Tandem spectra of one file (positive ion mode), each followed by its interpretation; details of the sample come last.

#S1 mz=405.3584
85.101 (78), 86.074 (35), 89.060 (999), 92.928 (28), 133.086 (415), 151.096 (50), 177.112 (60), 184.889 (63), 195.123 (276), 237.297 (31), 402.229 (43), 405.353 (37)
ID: Tentatively 2-[2-[2-(2-pentadecoxyethoxy)ethoxy]ethoxy]ethanol, CCCCCCCCCCCCCCCOCCOCCOCCOCCO or a related isomer (C23H48O5, [M+H]+). Estimated probability 0.69. Eluted at 1154 s.
Candidates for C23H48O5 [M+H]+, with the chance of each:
- 69% 2-[2-[2-(2-pentadecoxyethoxy)ethoxy]ethoxy]ethanol, CCCCCCCCCCCCCCCOCCOCCOCCOCCO
- 31% something else
Peak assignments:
- 85.101: C6H13+
- 151.096: C6H15O4+
- 195.123: C8H19O5+
- 405.353: C23H49O5+ (precursor)

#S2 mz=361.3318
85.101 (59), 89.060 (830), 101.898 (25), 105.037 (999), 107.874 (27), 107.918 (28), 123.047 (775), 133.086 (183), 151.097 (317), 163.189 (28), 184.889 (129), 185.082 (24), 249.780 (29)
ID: Best ion formula, uncertain: C21H45O4+. Much of the strong signal is not assigned to this ion. Eluted at 1155 s.

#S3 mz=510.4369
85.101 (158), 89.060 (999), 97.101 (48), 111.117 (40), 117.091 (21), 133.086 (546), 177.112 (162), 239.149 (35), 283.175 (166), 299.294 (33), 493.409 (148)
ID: Tentatively CCCCCCCCCCCCCCCOCCOCCOCCOCCOCCOCCO or a related isomer (C27H56O7, [M+NH4]+). Estimated probability 0.50. Eluted at 1150 s.
Candidates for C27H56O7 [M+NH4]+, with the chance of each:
- 50% CCCCCCCCCCCCCCCOCCOCCOCCOCCOCCOCCO
- 50% something else
Peak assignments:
- 85.101: C6H13+
- 97.101: C7H13+
- 111.117: C8H15+
- 283.175: C12H27O7+
- 493.409: C27H57O7+

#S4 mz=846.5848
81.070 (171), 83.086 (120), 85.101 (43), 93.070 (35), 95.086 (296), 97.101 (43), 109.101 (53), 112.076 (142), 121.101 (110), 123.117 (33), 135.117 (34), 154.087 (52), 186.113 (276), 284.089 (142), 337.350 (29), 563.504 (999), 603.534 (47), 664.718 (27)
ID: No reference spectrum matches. No formula scored well. By mass alone: 154.087 C8H12NO2+, 121.101 C9H13+, 109.101 C8H13+, 95.086 C7H11+, 83.086 C6H11+, 81.070 C6H9+. Eluted at 1180 s.

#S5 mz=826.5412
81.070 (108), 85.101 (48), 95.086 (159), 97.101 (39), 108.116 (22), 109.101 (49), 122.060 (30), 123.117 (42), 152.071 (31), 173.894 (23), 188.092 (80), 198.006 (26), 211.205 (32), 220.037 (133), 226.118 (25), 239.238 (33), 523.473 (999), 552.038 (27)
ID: Tentatively CCCCCCCCCCCCCC(=O)OCC(COP(=O)(O)OCC(COC(=O)CCO)OC(=O)CCC)OC(=O)CCCCCCCCCCCCC or a related isomer (C41H77O13P, [M+NH4]+). Estimated probability 0.51. Eluted at 1150 s.
Peak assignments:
- 81.070: C6H9+
- 85.101: C6H13+
- 95.086: C7H11+
- 109.101: C8H13+
- 123.117: C9H15+
- 188.092: C8H14NO4+
- 220.037: C7H11NO5P+
- 523.473: C33H63O4+

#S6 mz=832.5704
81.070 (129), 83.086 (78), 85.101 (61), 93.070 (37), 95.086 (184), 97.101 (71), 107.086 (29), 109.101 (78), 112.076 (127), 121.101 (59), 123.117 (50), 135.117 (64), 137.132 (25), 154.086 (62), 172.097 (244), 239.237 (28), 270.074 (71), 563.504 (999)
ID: Best ion formula, uncertain: C44H83NO11P+. Estimated probability 0.57. Eluted at 1176 s.
Peak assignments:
- 81.070: C6H9+
- 83.086: C6H11+
- 85.101: C6H13+
- 95.086: C7H11+
- 97.101: C7H13+
- 109.101: C8H13+
- 112.076: C6H10NO+
- 121.101: C9H13+
- 123.117: C9H15+
- 135.117: C10H15+
- 154.086: C8H12NO2+
- 172.097: C8H14NO3+
- 270.074: C8H17NO7P+
- 563.504: C36H67O4+

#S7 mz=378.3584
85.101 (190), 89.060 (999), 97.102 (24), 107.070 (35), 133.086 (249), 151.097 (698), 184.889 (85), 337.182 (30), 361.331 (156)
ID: Tentatively 2-[2-(2-pentadecoxyethoxy)ethoxy]ethanol, CCCCCCCCCCCCCCCOCCOCCOCCO or a related isomer (C21H44O4, [M+NH4]+). Estimated probability 0.66. Eluted at 1154 s.
Candidates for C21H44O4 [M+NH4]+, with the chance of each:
- 66% 2-[2-(2-pentadecoxyethoxy)ethoxy]ethanol, CCCCCCCCCCCCCCCOCCOCCOCCO
- 34% something else
Peak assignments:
- 85.101: C6H13+
- 151.097: C6H15O4+
- 361.331: C21H45O4+

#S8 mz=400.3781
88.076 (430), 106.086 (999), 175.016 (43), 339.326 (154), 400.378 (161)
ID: Tentatively N,N-bis(2-hydroxyethyl)icosanamide, CCCCCCCCCCCCCCCCCCCC(=O)N(CCO)CCO or a related isomer (C24H49NO3, [M+H]+). Likely class: Fatty Acyls. Estimated probability 0.50. Eluted at 1180 s.
Candidates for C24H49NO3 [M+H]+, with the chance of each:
- 50% N,N-bis(2-hydroxyethyl)icosanamide, CCCCCCCCCCCCCCCCCCCC(=O)N(CCO)CCO
- 3% N,N-bis(2-hydroxyethyl)-3,7,11,15-tetramethylhexadecanamide, CC(C)CCCC(C)CCCC(C)CCCC(C)CC(=O)N(CCO)CCO
- 47% something else
Peak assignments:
- 88.076: C4H10NO+
- 106.086: C4H12NO2+
- 339.326: C22H43O2+
- 400.378: C24H50NO3+ (precursor)

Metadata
Organism or sample type: Serratia plymuthica
Mass spectrometer: Q-Exactive
Preparation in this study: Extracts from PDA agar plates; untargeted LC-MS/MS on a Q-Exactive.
Medium: PDA agar
Treatment: monoculture
Project: Fusarium - Serratia Interaction
Accession: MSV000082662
